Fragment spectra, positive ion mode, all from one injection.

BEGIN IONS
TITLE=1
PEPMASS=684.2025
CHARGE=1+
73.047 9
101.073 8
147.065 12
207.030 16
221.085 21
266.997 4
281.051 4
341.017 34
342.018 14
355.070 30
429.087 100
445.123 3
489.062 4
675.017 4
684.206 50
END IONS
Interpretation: Likely siloxane background ion. (p = 0.95). It comes off at 6.9 min.

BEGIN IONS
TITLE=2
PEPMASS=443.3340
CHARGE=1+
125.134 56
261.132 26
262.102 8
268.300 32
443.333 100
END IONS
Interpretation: Best ion formula, uncertain: C23H48NaO6+. This scan alone may not settle the call. It comes off at 6.9 min.

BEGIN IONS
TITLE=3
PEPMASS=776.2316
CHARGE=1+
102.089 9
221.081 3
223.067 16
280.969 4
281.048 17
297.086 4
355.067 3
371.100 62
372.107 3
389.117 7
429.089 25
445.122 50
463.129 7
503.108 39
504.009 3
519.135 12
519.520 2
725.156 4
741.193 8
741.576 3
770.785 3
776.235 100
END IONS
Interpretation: Likely siloxane background ion. (p = 0.95). It comes off at 6.9 min.

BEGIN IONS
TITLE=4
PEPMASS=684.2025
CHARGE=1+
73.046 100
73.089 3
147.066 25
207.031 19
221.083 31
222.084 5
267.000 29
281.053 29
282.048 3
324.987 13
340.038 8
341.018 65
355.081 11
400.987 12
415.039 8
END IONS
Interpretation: Likely siloxane background ion. (p = 0.95). It comes off at 7.0 min.

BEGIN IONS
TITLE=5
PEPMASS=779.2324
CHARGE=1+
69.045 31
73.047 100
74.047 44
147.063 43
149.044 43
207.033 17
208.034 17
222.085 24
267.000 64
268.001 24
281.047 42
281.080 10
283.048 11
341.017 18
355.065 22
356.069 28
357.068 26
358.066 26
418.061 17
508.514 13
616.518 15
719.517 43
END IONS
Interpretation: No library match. No formula scored well. Small ions: 69.045 C3H5N2+. It comes off at 7.0 min.

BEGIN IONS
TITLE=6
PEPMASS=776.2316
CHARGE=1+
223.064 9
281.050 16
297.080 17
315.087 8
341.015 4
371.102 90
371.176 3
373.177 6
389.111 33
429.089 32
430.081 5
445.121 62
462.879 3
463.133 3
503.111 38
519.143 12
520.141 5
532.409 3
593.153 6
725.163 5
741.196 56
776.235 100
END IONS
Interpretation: Likely siloxane background ion. (p = 0.95). It comes off at 7.0 min.

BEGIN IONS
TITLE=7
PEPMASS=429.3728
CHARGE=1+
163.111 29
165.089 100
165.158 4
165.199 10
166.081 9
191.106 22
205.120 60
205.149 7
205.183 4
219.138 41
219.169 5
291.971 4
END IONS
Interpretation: Best ion formula, uncertain: C29H49O2+. This scan alone may not settle the call. (p = 0.89). It comes off at 7.0 min.

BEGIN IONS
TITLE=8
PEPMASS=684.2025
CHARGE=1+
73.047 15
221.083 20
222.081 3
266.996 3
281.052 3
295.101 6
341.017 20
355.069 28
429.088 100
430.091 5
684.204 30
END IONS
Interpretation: Likely siloxane background ion. (p = 0.95). It comes off at 7.0 min.

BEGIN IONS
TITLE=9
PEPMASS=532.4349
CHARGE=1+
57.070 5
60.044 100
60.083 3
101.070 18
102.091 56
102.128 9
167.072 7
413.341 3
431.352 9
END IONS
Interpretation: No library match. Formula candidates: C33H58NO4+, score 0.84. Under C33H58NO4+: assigned ions: 102.128 C6H16N+, 102.091 C5H12NO+, 60.044 C2H6NO+. It comes off at 7.0 min.

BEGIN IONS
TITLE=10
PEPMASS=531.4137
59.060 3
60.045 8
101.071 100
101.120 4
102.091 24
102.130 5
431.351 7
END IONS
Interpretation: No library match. Formula candidates: C32H55N2O4+, score 0.30. Small ions: 101.071 C4H9N2O+, 60.045 C2H6NO+. It comes off at 7.0 min.

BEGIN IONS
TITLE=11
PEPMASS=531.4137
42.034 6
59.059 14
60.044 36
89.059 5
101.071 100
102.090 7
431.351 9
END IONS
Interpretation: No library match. Formula candidates: C32H55N2O4+, score 0.22. Small ions: 101.071 C4H9N2O+, 60.044 C2H6NO+, 59.059 C2H7N2+, 42.034 C2H4N+. It comes off at 7.0 min.

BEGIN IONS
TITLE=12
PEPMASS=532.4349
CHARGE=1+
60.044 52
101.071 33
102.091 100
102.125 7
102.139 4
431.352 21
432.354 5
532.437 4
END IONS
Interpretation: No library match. No formula scored well. Small ions: 101.071 C4H9N2O+, 60.044 C2H6NO+. It comes off at 7.0 min.

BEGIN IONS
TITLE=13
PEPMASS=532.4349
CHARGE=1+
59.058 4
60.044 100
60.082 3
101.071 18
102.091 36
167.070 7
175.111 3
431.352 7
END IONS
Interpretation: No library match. No formula scored well. Small ions: 102.091 C5H12NO+, 101.071 C4H9N2O+, 60.044 C2H6NO+. It comes off at 7.0 min.

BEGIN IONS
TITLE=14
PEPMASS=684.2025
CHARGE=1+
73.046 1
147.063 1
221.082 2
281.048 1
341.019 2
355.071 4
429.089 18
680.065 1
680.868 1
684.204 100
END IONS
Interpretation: Likely siloxane background ion. (p = 0.95). It comes off at 7.0 min.

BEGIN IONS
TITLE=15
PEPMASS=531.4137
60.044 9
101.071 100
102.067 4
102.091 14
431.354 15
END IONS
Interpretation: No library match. Formula candidates: C32H55N2O4+, score 0.21. Small ions: 101.071 C4H9N2O+, 60.044 C2H6NO+. It comes off at 7.0 min.

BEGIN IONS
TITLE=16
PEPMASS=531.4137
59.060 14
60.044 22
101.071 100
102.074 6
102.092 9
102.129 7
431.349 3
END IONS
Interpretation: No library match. Formula candidates: C32H55N2O4+, score 0.33. Small ions: 102.092 C5H12NO+, 101.071 C4H9N2O+, 60.044 C2H6NO+, 59.060 C2H7N2+. It comes off at 7.0 min.

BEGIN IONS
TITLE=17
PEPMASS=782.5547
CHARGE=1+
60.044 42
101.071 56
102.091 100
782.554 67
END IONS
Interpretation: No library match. No formula scored well. Small ions: 101.071 C4H9N2O+, 60.044 C2H6NO+. It comes off at 7.0 min.

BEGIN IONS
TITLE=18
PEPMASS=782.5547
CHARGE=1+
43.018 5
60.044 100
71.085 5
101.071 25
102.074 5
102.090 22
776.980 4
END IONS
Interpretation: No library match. No formula scored well. Small ions: 101.071 C4H9N2O+, 71.085 C5H11+, 60.044 C2H6NO+, 43.018 C2H3O+. It comes off at 7.0 min.

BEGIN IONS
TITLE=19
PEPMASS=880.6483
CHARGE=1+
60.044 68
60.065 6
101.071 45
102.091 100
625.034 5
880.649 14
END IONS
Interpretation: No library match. No formula scored well. Small ions: 101.071 C4H9N2O+, 60.044 C2H6NO+. It comes off at 7.1 min.

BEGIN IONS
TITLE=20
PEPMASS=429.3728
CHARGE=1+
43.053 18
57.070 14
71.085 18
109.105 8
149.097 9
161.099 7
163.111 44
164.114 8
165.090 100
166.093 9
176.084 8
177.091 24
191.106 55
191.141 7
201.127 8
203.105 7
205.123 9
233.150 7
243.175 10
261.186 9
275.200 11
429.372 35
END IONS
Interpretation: The ion is C29H49O2+. This scan alone may not settle the call. (p = 0.95). It comes off at 7.1 min.

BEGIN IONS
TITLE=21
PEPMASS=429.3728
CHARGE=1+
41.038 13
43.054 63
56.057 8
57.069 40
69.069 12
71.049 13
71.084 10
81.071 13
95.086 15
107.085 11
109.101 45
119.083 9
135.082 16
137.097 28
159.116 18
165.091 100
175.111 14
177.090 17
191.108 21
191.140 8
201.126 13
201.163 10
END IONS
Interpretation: Ion C29H49O2+, likely [M+H]+ of C29H48O2; structure open. Class: Prenol lipids. This scan alone may not settle the call. (p = 0.81). It comes off at 7.1 min.
Ranked candidates for C29H48O2 [M+H]+: 30% Cc1c(C)c2c(c(C)c1O)CCC(C)(C=CCC(C)CCCC(C)CCCC(C)C)O2; 70% none of these

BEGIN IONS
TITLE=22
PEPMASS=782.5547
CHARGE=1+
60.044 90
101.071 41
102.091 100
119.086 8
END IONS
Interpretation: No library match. No formula scored well. Small ions: 119.086 C9H11+, 101.071 C4H9N2O+, 60.044 C2H6NO+. It comes off at 7.1 min.

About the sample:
Species: Thapsia garganica
Preparation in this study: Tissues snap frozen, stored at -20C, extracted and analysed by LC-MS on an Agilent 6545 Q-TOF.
Study: Thapsia Chemical Defense
